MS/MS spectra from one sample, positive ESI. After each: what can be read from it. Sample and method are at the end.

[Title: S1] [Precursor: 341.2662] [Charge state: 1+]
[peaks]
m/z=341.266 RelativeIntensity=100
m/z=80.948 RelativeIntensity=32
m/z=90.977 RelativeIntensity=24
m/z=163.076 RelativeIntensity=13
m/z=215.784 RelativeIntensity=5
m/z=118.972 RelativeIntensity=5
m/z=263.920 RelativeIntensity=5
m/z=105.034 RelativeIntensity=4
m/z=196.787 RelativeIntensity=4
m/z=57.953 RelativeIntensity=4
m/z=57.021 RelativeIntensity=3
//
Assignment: Composition C18H38NaO4+; not identified further. Another ion of the same compound would help confirm this. Elutes at 7.0 min.

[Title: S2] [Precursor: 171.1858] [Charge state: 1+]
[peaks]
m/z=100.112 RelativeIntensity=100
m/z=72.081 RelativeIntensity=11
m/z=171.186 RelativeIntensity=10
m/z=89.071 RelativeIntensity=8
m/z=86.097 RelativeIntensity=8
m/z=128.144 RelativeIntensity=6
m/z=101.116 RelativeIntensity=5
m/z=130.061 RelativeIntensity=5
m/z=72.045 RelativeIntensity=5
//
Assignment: C10H23N2+; most likely C10H22N2 as [M+H]+. No structure assigned. Confidence 0.90. Elutes at 7.0 min.
Annotated peaks: 72.081 C4H10N+ (loss of C6H13N); 86.097 C5H12N+ (loss of C5H11N); 100.112 C6H14N+ (loss of C4H9N); 128.144 C8H18N+ (loss of C2H5N); 171.186 precursor

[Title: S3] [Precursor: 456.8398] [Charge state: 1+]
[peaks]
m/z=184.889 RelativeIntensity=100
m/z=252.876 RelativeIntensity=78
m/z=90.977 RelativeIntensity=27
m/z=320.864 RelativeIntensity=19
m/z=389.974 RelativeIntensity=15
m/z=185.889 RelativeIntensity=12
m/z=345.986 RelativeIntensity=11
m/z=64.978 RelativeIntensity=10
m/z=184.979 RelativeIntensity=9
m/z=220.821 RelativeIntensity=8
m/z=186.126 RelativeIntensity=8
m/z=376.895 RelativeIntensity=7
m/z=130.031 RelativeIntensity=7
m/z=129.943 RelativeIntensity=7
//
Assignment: Likely inorganic or metal-containing ion. Confidence 0.80. Elutes at 7.0 min.

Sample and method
Instrument: Q Exactive
Run type: blank
Title: Nicotine Feeding Response Metabolomics
Tags: nicotine, untargetted metabolomics
MassIVE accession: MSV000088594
